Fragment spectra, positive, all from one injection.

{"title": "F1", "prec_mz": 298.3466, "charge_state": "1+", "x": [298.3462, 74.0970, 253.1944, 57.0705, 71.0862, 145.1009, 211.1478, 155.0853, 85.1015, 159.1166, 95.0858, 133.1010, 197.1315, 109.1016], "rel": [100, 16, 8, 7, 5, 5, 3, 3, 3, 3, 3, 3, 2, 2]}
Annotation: The ion is C20H44N+. Elutes at 10.9 min.

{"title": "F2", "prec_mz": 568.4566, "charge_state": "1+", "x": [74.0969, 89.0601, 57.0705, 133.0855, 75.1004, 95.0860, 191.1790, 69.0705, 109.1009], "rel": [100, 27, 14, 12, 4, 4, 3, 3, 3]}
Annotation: Tentative composition C33H62NO6+. This spectrum alone may not be enough to confirm it. Elutes at 10.8 min.
Annotated peaks: m/z 57.0705 C4H9+

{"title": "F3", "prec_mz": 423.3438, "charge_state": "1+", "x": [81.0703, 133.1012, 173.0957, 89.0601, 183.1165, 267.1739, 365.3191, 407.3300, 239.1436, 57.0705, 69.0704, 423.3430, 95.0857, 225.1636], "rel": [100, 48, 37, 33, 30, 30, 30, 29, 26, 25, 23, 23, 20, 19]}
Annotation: Likely formula C24H48O4 ([M+Na]+, ion C24H48NaO4+). This scan alone may not settle the call. Elutes at 10.7 min.
Possible structures for C24H48O4 [M+Na]+ (probability): 2-[2-[2-[(Z)-octadec-9-enoxy]ethoxy]ethoxy]ethanol, CCCCCCCCC=CCCCCCCCCOCCOCCOCCO: 0.13 | none of these: 0.87
Annotated peaks: m/z 57.0705 C4H9+ | m/z 69.0704 C5H9+ | m/z 81.0703 C6H9+ | m/z 95.0857 C7H11+ | m/z 423.3430 precursor

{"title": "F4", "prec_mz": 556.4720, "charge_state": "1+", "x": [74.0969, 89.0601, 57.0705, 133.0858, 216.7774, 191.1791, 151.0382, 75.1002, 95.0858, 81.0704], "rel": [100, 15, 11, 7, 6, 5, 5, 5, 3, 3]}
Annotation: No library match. No confident formula. Fragments with one fitting formula: 89.0601 C4H9O2+. Elutes at 10.7 min.

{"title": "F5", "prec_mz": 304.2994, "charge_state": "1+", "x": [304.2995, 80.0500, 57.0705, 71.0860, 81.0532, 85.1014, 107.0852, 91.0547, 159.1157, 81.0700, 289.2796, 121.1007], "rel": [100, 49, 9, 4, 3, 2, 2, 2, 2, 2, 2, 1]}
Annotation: Likely Cetylpyridinium, CCCCCCCCCCCCCCCC[n+]1ccccc1 or a close isomer (C21H38N, [M]+). Likely class: Pyridines and derivatives. This scan alone may not settle the call. Elutes at 10.9 min.
Possible structures for C21H38N [M]+ (probability): Cetylpyridinium, CCCCCCCCCCCCCCCC[n+]1ccccc1: 0.86 | none of these: 0.14
Annotated peaks: m/z 57.0705 C4H9+ | m/z 71.0860 C5H11+ | m/z 80.0500 C5H6N+ | m/z 85.1014 C6H13+ | m/z 107.0852 C8H11+ | m/z 304.2995 precursor

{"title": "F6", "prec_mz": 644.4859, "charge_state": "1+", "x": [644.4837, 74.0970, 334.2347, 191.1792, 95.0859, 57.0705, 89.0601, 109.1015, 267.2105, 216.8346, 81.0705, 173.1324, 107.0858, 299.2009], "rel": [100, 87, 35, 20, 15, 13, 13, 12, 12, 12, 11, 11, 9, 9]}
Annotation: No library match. No confident formula. Fragments with one fitting formula: 109.1015 C8H13+, 107.0858 C8H11+, 95.0859 C7H11+, 89.0601 C4H9O2+. Elutes at 10.9 min.

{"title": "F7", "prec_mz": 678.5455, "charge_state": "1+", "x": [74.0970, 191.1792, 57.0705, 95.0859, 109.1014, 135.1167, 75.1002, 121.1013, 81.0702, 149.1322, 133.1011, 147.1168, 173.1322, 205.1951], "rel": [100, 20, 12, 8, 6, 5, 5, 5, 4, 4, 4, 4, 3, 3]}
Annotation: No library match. No confident formula. Fragments with one fitting formula: 109.1014 C8H13+, 95.0859 C7H11+. Elutes at 11.0 min.

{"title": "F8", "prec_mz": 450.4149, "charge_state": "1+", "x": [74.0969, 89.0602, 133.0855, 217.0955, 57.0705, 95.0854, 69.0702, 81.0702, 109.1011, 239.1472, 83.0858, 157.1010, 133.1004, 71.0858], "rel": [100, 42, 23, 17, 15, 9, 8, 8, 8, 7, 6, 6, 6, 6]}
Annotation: The ion is C25H56NO5+. This scan alone may not settle the call. Elutes at 10.8 min.
Annotated peaks: m/z 57.0705 C4H9+ | m/z 69.0702 C5H9+ | m/z 71.0858 C5H11+ | m/z 81.0702 C6H9+ | m/z 83.0858 C6H11+ | m/z 95.0854 C7H11+ | m/z 109.1011 C8H13+

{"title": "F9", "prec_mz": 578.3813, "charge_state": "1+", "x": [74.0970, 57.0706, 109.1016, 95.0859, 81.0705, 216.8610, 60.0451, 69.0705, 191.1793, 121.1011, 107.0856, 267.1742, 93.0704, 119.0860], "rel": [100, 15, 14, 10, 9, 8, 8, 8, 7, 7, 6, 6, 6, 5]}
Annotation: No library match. No confident formula. Fragments with one fitting formula: 119.0860 C9H11+, 109.1016 C8H13+, 107.0856 C8H11+, 95.0859 C7H11+. Elutes at 10.9 min.

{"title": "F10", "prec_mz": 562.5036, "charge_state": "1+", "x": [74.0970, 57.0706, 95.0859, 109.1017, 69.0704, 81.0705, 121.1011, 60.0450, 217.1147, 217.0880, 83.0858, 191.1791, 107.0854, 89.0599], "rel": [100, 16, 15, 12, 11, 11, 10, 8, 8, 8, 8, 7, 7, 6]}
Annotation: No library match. No confident formula. Fragments with one fitting formula: 107.0854 C8H11+, 95.0859 C7H11+, 89.0599 C4H9O2+, 83.0858 C6H11+. Elutes at 10.7 min.

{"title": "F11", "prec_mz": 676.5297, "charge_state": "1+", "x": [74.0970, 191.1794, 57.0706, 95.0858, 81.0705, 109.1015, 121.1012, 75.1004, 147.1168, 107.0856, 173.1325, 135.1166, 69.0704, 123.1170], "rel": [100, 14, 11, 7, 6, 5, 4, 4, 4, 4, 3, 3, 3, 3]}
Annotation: Tentative composition C44H70NO4+. Elutes at 11.1 min.
Annotated peaks: m/z 57.0706 C4H9+ | m/z 81.0705 C6H9+ | m/z 95.0858 C7H11+ | m/z 109.1015 C8H13+ | m/z 191.1794 C14H23+

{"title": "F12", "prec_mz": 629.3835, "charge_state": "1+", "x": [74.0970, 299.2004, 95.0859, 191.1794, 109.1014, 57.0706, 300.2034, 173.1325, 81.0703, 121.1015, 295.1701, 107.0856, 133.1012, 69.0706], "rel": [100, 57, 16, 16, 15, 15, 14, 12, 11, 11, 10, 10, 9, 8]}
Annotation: Tentative composition C40H53O6+. This ion alone may not settle the call. Elutes at 10.9 min.
Annotated peaks: m/z 57.0706 C4H9+ | m/z 69.0706 C5H9+ | m/z 81.0703 C6H9+ | m/z 95.0859 C7H11+ | m/z 107.0856 C8H11+ | m/z 109.1014 C8H13+ | m/z 191.1794 C14H23+ | m/z 295.1701 C20H23O2+ | m/z 299.2004 C20H27O2+

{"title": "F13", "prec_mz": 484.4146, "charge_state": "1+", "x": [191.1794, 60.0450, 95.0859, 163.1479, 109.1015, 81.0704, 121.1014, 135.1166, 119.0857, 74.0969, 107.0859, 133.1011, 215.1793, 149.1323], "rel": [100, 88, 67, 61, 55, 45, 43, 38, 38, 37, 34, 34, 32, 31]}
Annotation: Likely formula C32H53NO2 ([M+H]+, ion C32H54NO2+). Likely class: Prenol lipids. Elutes at 10.8 min.
Annotated peaks: m/z 60.0450 C2H6NO+ | m/z 74.0969 C4H12N+ | m/z 81.0704 C6H9+ | m/z 95.0859 C7H11+ | m/z 107.0859 C8H11+ | m/z 109.1015 C8H13+ | m/z 119.0857 C9H11+ | m/z 149.1323 C11H17+ | m/z 163.1479 C12H19+ | m/z 191.1794 C14H23+ | m/z 215.1793 C16H23+

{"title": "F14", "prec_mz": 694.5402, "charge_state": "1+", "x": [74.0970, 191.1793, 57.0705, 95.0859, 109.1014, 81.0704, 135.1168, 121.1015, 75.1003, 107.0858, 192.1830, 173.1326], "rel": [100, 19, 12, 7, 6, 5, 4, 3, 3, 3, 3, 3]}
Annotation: Tentative composition C44H72NO5+. Elutes at 11.0 min.
Annotated peaks: m/z 57.0705 C4H9+ | m/z 74.0970 C4H12N+ | m/z 81.0704 C6H9+ | m/z 95.0859 C7H11+ | m/z 109.1014 C8H13+ | m/z 191.1793 C14H23+

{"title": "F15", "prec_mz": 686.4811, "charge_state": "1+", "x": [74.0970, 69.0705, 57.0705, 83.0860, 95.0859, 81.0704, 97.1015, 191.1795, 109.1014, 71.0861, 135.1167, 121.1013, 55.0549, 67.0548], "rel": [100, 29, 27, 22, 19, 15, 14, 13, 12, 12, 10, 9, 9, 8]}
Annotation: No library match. No confident formula. Fragments with one fitting formula: 109.1014 C8H13+, 97.1015 C7H13+, 95.0859 C7H11+, 83.0860 C6H11+, 81.0704 C6H9+. Elutes at 11.0 min.

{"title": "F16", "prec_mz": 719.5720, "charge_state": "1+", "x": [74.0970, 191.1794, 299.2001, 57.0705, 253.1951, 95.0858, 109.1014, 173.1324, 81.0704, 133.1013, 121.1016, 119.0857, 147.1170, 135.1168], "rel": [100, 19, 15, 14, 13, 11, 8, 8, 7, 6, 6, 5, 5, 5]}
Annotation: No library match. No confident formula. Fragments with one fitting formula: 119.0857 C9H11+, 109.1014 C8H13+, 95.0858 C7H11+. Elutes at 11.1 min.

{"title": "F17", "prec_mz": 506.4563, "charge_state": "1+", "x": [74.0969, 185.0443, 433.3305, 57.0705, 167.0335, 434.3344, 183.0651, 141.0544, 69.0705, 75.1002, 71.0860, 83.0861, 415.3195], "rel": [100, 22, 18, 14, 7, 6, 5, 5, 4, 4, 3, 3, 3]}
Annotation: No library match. Formula candidates: C32H60NO3+ 0.71. Assuming C32H60NO3+: fragment formulas: 141.0544 C7H9O3+, 74.0969 C4H12N+, 69.0705 C5H9+, 57.0705 C4H9+. Elutes at 10.7 min.

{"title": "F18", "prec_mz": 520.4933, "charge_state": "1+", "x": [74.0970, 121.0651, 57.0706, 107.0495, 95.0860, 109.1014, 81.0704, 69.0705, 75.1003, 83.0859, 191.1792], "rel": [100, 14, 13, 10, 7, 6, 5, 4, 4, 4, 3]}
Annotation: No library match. No confident formula. Fragments with one fitting formula: 121.0651 C8H9O+, 109.1014 C8H13+, 107.0495 C7H7O+, 95.0860 C7H11+. Elutes at 11.1 min.

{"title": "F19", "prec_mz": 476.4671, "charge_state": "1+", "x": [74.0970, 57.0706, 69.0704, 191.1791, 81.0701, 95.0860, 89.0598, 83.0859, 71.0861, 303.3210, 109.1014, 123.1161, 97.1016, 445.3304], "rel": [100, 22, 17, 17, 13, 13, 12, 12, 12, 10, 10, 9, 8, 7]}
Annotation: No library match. No confident formula. Fragments with one fitting formula: 109.1014 C8H13+, 97.1016 C7H13+, 95.0860 C7H11+, 89.0598 C4H9O2+, 83.0859 C6H11+, 81.0701 C6H9+. Elutes at 11.1 min.

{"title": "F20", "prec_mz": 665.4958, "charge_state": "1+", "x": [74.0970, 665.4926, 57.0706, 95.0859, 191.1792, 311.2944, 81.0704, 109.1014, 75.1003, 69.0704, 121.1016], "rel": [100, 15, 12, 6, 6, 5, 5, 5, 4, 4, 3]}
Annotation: Tentative composition C37H70NaO8+. This spectrum alone may not be enough to confirm it. Much of the strong signal is not assigned to this ion. Elutes at 11.0 min.

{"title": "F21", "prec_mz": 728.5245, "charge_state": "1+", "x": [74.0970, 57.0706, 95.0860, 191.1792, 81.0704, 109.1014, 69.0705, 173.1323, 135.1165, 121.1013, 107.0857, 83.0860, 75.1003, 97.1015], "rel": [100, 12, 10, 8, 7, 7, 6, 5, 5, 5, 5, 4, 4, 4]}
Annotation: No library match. No confident formula. Fragments with one fitting formula: 109.1014 C8H13+, 95.0860 C7H11+. Elutes at 11.0 min.

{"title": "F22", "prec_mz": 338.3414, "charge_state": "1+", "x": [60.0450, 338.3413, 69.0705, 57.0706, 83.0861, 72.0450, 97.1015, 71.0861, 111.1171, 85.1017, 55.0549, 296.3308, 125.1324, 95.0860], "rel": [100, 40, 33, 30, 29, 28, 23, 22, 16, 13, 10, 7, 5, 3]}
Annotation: Likely formula C22H43NO ([M+H]+, ion C22H44NO+). Elutes at 11.1 min.
Possible structures for C22H43NO [M+H]+ (probability): N-[(E,7R,11R)-3,7,11,15-tetramethylhexadec-2-enyl]acetamide, CC(=O)NCC=C(C)CCCC(C)CCCC(C)CCCC(C)C: 0.28 | CCCCCCCCC=CCCCCCCCCCCNC(C)=O (in silico): 0.08 | none of these: 0.64
Annotated peaks: m/z 55.0549 C4H7+ | m/z 57.0706 C4H9+ | m/z 60.0450 C2H6NO+ | m/z 69.0705 C5H9+ | m/z 71.0861 C5H11+ | m/z 72.0450 C3H6NO+ | m/z 83.0861 C6H11+ | m/z 85.1017 C6H13+ | m/z 97.1015 C7H13+ | m/z 111.1171 C8H15+ | m/z 125.1324 C9H17+ | m/z 296.3308 C20H42N+ (C2H2O lost) | m/z 338.3413 precursor

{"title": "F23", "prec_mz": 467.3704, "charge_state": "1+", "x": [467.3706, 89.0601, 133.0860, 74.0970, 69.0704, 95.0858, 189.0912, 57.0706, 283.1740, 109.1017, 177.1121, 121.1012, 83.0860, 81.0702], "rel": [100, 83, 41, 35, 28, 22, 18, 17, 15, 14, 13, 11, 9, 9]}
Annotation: [M+Na]+ of C26H52O5; a weak lead is 2-[2-[2-(2-octadec-9-enoxyethoxy)ethoxy]ethoxy]ethanol, CCCCCCCCC=CCCCCCCCCOCCOCCOCCOCCO or something close to it. This ion alone may not settle the call. Elutes at 10.7 min.
Annotated peaks: m/z 57.0706 C4H9+ | m/z 69.0704 C5H9+ | m/z 81.0702 C6H9+ | m/z 83.0860 C6H11+ | m/z 95.0858 C7H11+ | m/z 109.1017 C8H13+ | m/z 467.3706 precursor

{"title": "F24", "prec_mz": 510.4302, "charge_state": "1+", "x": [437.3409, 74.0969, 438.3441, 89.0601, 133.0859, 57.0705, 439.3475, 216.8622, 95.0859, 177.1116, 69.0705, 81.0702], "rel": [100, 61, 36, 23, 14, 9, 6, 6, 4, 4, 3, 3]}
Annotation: Tentative composition C34H56NO2+. This ion alone may not settle the call. Elutes at 10.6 min.
Annotated peaks: m/z 57.0705 C4H9+ | m/z 74.0969 C4H12N+ | m/z 95.0859 C7H11+ | m/z 437.3409 C30H45O2+ (C4H11N lost)

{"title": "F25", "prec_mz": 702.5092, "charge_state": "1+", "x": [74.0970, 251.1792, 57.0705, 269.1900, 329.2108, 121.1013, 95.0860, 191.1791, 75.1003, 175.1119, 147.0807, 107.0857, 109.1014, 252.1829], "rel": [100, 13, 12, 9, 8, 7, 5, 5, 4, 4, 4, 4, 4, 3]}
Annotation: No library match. No confident formula. Fragments with one fitting formula: 95.0860 C7H11+. Elutes at 11.1 min.

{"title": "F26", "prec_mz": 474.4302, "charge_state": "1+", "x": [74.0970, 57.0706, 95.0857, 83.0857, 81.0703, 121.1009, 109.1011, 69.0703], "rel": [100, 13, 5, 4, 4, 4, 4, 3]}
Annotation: Tentative composition C31H56NO2+. Elutes at 10.7 min.
Annotated peaks: m/z 57.0706 C4H9+ | m/z 74.0970 C4H12N+ | m/z 95.0857 C7H11+

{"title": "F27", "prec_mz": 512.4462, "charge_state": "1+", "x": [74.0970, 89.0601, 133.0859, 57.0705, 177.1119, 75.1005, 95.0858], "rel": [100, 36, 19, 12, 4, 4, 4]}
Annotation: Tentative composition C34H58NO2+. Elutes at 11.1 min.
Annotated peaks: m/z 57.0705 C4H9+

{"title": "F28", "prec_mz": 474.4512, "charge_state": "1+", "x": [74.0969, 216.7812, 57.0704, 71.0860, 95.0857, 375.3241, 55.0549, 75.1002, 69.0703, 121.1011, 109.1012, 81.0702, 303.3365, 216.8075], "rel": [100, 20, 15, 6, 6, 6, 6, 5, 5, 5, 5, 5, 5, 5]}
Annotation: Tentative composition C28H60NO4+. Elutes at 10.7 min.
Annotated peaks: m/z 55.0549 C4H7+ | m/z 57.0704 C4H9+ | m/z 69.0703 C5H9+ | m/z 71.0860 C5H11+ | m/z 81.0702 C6H9+ | m/z 95.0857 C7H11+ | m/z 109.1012 C8H13+

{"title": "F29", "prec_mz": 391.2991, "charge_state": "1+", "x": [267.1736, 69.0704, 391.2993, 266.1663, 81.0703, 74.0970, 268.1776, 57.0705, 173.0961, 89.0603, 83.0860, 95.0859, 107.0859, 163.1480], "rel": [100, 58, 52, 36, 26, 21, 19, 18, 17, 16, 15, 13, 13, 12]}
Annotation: Tentative composition C28H39O+. Elutes at 10.9 min.
Annotated peaks: m/z 57.0705 C4H9+ | m/z 69.0704 C5H9+ | m/z 81.0703 C6H9+ | m/z 83.0860 C6H11+ | m/z 95.0859 C7H11+ | m/z 107.0859 C8H11+ | m/z 163.1480 C12H19+ | m/z 173.0961 C12H13O+ | m/z 266.1663 C19H22O+• | m/z 267.1736 C19H23O+ | m/z 391.2993 precursor

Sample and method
Source given for the study: environmental samples
Instrument: Q Exactive HF
Preparation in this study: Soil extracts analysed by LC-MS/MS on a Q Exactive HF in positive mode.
Material: forest soil
Method: positive mode LC-MS/MS, Q Exactive HF
Setting: forest
Project: Tuebingen Forest Soil Meta-Metabolome
